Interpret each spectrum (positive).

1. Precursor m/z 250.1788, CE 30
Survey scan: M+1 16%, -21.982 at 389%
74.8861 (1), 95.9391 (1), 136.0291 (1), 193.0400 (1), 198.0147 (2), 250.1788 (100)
Composition C13H25NNaO2+; not identified further. Another ion of the same compound would help confirm this. Eluted at 3.0 min.

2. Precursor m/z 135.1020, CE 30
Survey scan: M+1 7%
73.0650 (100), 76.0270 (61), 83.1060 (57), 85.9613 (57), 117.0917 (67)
C6H15O3+; most likely C6H14O3 as [M+H]+. No structure assigned. Eluted at 3.0 min.

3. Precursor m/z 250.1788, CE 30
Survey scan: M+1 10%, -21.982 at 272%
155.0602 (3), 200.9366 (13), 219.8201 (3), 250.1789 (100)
Composition C13H25NNaO2+; not identified further. Another ion of the same compound would help confirm this. Eluted at 3.0 min.

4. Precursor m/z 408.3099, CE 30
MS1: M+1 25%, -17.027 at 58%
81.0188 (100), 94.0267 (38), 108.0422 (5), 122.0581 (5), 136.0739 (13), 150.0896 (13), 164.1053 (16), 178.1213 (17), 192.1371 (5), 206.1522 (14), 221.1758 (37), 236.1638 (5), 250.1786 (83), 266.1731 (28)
Tentative formulas, best first: C22H43NNaO4+, score 0.08. Eluted at 2.9 min.

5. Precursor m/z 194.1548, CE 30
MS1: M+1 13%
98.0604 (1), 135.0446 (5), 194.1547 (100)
Composition C12H20NO+; not identified further. Possibly formed in the source. Eluted at 3.0 min.

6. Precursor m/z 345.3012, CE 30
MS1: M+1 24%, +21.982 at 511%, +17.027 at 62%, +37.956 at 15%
71.0858 (67, C5H11+), 81.0701 (34, C6H9+), 83.0858 (32, C6H11+), 85.1015 (46, C6H13+), 95.0858 (60, C7H11+), 97.1014 (28, C7H13+), 109.1014 (36, C8H13+), 111.1170 (9, C8H15+), 123.1175 (18, C9H15+), 137.1325 (5, C10H17+), 253.2538 (30, C17H33O+ (C3H8O3 lost)), 271.2652 (11), 327.2906 (100, C20H39O3+ (H2O lost))
Likely the lipid MG 17:0 (C20H40O4, [M+H]+). Confidence 0.76. Eluted at 3.1 min.

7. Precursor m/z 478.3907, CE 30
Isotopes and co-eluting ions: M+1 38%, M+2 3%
88.1123 (100, C5H14N+)
Tentative composition C29H52NO4+. Confidence 0.81. Eluted at 3.1 min.

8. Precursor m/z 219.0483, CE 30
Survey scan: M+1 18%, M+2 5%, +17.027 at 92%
77.0390 (8, C6H5+ phenyl), 82.9451 (32), 89.0600 (4), 90.9768 (12), 95.0494 (73, C6H7O+), 105.0451 (20), 141.0010 (94, C6H5O2S+ (C6H6 lost)), 219.0481 (100, C12H11O2S+ precursor)
Likely Diphenylsulfone, O=S(=O)(c1ccccc1)c1ccccc1 (C12H10O2S, [M+H]+). Confidence 0.87. Eluted at 2.9 min.
Ranked candidates for C12H10O2S [M+H]+: Diphenylsulfone, O=S(=O)(c1ccccc1)c1ccccc1, p=87%; other, p=13%

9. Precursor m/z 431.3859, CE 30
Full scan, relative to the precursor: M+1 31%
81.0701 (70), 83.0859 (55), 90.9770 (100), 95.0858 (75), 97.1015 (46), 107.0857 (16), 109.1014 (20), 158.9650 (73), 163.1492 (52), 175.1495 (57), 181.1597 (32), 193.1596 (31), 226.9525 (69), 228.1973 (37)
Small ions: 109.1014 C8H13+, 107.0857 C8H11+, 97.1015 C7H13+, 95.0858 C7H11+, 83.0859 C6H11+, 81.0701 C6H9+. Eluted at 3.0 min.

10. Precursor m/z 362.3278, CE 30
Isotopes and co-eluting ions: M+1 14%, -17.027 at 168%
71.0858 (18, C5H11+), 85.1013 (12, C6H13+), 89.1230 (8), 90.9771 (99), 95.0858 (19, C7H11+), 97.1012 (8, C7H13+), 101.9522 (10), 158.9649 (52), 215.1981 (9), 253.2537 (14, C17H33O+), 327.2903 (100, C20H39O3+ (H2O + NH3 lost))
Tentatively the lipid MG 17:0 (C20H40O4, [M+NH4]+). Confidence 0.53. Eluted at 3.1 min.

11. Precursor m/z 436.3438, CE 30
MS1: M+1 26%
71.0858 (13, C5H11+), 149.0240 (100, C8H5O3+), 167.0343 (13, C8H7O4+), 196.7667 (40), 219.1121 (6), 228.9565 (6), 304.1718 (11), 331.1512 (6)
C26H46NO4+; most likely C26H42O4 as [M+NH4]+. No structure assigned. Class: Benzene and substituted derivatives. Confidence 0.89. Eluted at 3.0 min.
Ranked candidates for C26H42O4 [M+NH4]+: Dinonyl phthalate, CCCCCCCCCOC(=O)c1ccccc1C(=O)OCCCCCCCCC, p=11%; Octyl decyl phthalate, CCCCCCCCCCOC(=O)c1ccccc1C(=O)OCCCCCCCC, p=5%; 1-O-heptyl 2-O-undecyl benzene-1,2-dicarboxylate, CCCCCCCCCCCOC(=O)c1ccccc1C(=O)OCCCCCCC, p=4%; bis(2-ethylheptyl) benzene-1,2-dicarboxylate, CCCCCC(CC)COC(=O)c1ccccc1C(=O)OCC(CC)CCCCC, p=3%; other, p=77%

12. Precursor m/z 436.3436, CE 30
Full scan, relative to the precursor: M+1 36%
71.0857 (17, C5H11+), 99.9134 (10), 117.1009 (8), 144.8686 (8), 149.0240 (100, C8H5O3+), 167.0345 (33, C8H7O4+), 344.1743 (9), 407.7729 (10)
C26H46NO4+; most likely C26H42O4 as [M+NH4]+. No structure assigned. Class: Benzene and substituted derivatives. Confidence 0.91. Eluted at 3.0 min.
Ranked candidates for C26H42O4 [M+NH4]+: Dinonyl phthalate, CCCCCCCCCOC(=O)c1ccccc1C(=O)OCCCCCCCCC, p=11%; Octyl decyl phthalate, CCCCCCCCCCOC(=O)c1ccccc1C(=O)OCCCCCCCC, p=5%; 1-O-heptyl 2-O-undecyl benzene-1,2-dicarboxylate, CCCCCCCCCCCOC(=O)c1ccccc1C(=O)OCCCCCCC, p=4%; bis(2-ethylheptyl) benzene-1,2-dicarboxylate, CCCCCC(CC)COC(=O)c1ccccc1C(=O)OCC(CC)CCCCC, p=3%; other, p=77%

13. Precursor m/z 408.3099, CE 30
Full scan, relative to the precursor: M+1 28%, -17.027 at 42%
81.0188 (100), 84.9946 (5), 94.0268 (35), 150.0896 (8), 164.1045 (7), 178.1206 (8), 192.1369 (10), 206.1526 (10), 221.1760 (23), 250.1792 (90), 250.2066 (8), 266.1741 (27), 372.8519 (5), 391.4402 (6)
Tentative formulas, best first: C22H43NNaO4+, score 0.53. The first would be C22H43NO4 as [M+Na]+. Under C22H43NNaO4+: peaks explained: 266.1741 C13H25NNaO3+, 250.1792 C13H25NNaO2+, 221.1760 C11H25O4+, 206.1526 C11H21NNaO+, 192.1369 C10H19NNaO+, 178.1206 C9H17NNaO+, 164.1045 C8H15NNaO+, 150.0896 C7H13NNaO+, 94.0268 C3H5NNaO+, 81.0188 CH5O4+. Eluted at 2.9 min.

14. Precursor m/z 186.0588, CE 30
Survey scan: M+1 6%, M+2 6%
84.9597 (1), 93.0581 (1, C6H7N+•), 106.0655 (6, C7H8N+ (CH4O2S lost)), 168.0480 (2, C8H10NOS+ (H2O lost)), 186.0588 (100, C8H12NO2S+ precursor)
Tentative composition C8H12NO2S+. This spectrum alone may not be enough to confirm it. Confidence 0.74. Eluted at 3.1 min.

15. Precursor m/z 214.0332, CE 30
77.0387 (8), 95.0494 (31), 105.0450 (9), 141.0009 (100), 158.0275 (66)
Unassigned. The spectrum may be mixed. Eluted at 3.0 min.

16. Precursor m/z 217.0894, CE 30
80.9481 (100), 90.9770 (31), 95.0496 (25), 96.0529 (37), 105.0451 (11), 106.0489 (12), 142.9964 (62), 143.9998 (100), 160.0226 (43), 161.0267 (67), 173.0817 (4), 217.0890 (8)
Mass differences fit C4H8 to 161.0267. Small ions: 95.0496 C6H7O+. Eluted at 2.9 min.

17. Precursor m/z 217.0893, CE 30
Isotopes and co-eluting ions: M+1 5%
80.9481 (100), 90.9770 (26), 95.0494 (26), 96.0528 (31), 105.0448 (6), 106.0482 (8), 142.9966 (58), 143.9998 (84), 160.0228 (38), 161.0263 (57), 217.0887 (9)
Mass differences fit C4H8 to 161.0263. Small ions: 95.0494 C6H7O+. Eluted at 3.1 min.

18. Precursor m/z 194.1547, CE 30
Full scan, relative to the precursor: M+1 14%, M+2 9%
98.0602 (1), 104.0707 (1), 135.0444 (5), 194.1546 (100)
Composition C12H20NO+; not identified further. Possibly formed in the source. Eluted at 3.1 min.

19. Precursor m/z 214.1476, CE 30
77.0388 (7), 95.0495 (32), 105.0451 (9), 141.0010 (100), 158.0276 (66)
Unassigned. The spectrum may be mixed. Eluted at 3.0 min.

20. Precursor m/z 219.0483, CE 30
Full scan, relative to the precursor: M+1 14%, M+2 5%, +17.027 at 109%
77.0386 (5, C6H5+ phenyl), 82.9451 (35), 89.0598 (6), 90.9768 (7), 95.0495 (70, C6H7O+), 105.0453 (22), 141.0009 (95, C6H5O2S+ (C6H6 lost)), 219.0483 (100, C12H11O2S+ precursor)
Likely Diphenylsulfone, O=S(=O)(c1ccccc1)c1ccccc1 (C12H10O2S, [M+H]+). Class: Benzene and substituted derivatives. Confidence 0.87. Eluted at 3.0 min.
Ranked candidates for C12H10O2S [M+H]+: Diphenylsulfone, O=S(=O)(c1ccccc1)c1ccccc1, p=87%; other, p=13%

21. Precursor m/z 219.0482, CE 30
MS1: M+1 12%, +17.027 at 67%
77.0389 (7, C6H5+ phenyl), 82.9450 (38), 90.9769 (13), 95.0495 (71, C6H7O+), 105.0452 (24), 141.0009 (99, C6H5O2S+ (C6H6 lost)), 219.0481 (100, C12H11O2S+ precursor)
Likely Diphenylsulfone, O=S(=O)(c1ccccc1)c1ccccc1 (C12H10O2S, [M+H]+). Confidence 0.87. Eluted at 3.1 min.
Ranked candidates for C12H10O2S [M+H]+: Diphenylsulfone, O=S(=O)(c1ccccc1)c1ccccc1, p=87%; other, p=13%

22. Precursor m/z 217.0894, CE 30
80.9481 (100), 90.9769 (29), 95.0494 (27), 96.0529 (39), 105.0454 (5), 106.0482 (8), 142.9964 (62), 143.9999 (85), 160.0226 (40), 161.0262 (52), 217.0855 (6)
Mass differences fit C4H8 to 161.0262. Small ions: 95.0494 C6H7O+. Eluted at 3.0 min.

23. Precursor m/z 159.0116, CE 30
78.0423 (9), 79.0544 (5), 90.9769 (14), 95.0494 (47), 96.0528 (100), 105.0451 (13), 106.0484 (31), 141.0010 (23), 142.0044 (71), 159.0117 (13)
Composition C6H7O3S+; not identified further. Much of the strong signal is not assigned to this ion. The spectrum may be mixed. Eluted at 3.0 min.

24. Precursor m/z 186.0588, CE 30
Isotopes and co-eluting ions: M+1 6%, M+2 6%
84.9598 (1), 93.0578 (1, C6H7N+•), 106.0655 (6, C7H8N+ (CH4O2S lost)), 168.0482 (2, C8H10NOS+ (H2O lost)), 186.0587 (100, C8H12NO2S+ precursor)
Tentative composition C8H12NO2S+. This spectrum alone may not be enough to confirm it. Confidence 0.72. Eluted at 3.1 min.

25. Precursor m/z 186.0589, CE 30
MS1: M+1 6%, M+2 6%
93.0576 (1, C6H7N+•), 106.0655 (6, C7H8N+ (CH4O2S lost)), 168.0482 (2, C8H10NOS+ (H2O lost)), 186.0589 (100, C8H12NO2S+ precursor)
Tentative composition C8H12NO2S+. This spectrum alone may not be enough to confirm it. Confidence 0.82. Eluted at 2.9 min.

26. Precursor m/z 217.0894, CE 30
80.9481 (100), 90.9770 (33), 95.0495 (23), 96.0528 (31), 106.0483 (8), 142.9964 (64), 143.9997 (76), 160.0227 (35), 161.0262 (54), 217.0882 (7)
Mass differences fit C4H8 to 161.0262. Small ions: 95.0495 C6H7O+. Eluted at 3.0 min.

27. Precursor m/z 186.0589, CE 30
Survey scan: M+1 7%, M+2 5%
93.0577 (1, C6H7N+•), 106.0655 (6, C7H8N+ (CH4O2S lost)), 168.0479 (2, C8H10NOS+ (H2O lost)), 186.0588 (100, C8H12NO2S+ precursor)
Tentative composition C8H12NO2S+. This spectrum alone may not be enough to confirm it. Confidence 0.84. Eluted at 3.0 min.

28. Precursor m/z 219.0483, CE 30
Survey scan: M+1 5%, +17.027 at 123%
77.0390 (7, C6H5+ phenyl), 82.9453 (40), 90.9771 (15), 95.0495 (76, C6H7O+), 105.0451 (20), 141.0010 (100, C6H5O2S+ (C6H6 lost)), 219.0482 (98, C12H11O2S+ precursor)
Likely Diphenylsulfone, O=S(=O)(c1ccccc1)c1ccccc1 (C12H10O2S, [M+H]+). Confidence 0.86. Eluted at 3.0 min.
Ranked candidates for C12H10O2S [M+H]+: Diphenylsulfone, O=S(=O)(c1ccccc1)c1ccccc1, p=86%; other, p=14%

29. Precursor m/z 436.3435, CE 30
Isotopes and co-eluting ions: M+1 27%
71.0858 (15, C5H11+), 90.9768 (10), 149.0239 (100, C8H5O3+), 167.0345 (12, C8H7O4+), 368.2861 (14)
C26H46NO4+; most likely C26H42O4 as [M+NH4]+. No structure assigned. Confidence 0.91. Eluted at 3.1 min.
Ranked candidates for C26H42O4 [M+NH4]+: Dinonyl phthalate, CCCCCCCCCOC(=O)c1ccccc1C(=O)OCCCCCCCCC, p=11%; Octyl decyl phthalate, CCCCCCCCCCOC(=O)c1ccccc1C(=O)OCCCCCCCC, p=5%; 1-O-heptyl 2-O-undecyl benzene-1,2-dicarboxylate, CCCCCCCCCCCOC(=O)c1ccccc1C(=O)OCCCCCCC, p=4%; bis(2-ethylheptyl) benzene-1,2-dicarboxylate, CCCCCC(CC)COC(=O)c1ccccc1C(=O)OCC(CC)CCCCC, p=3%; other, p=77%

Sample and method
Organism: Homo sapiens
MS platform: Thermo Q Exactive Plus Orbitrap
Material: jejunum lumen supernatant
Method: CSH, positive mode
Time: time point 7
This injection: factor: Time point 7
Study: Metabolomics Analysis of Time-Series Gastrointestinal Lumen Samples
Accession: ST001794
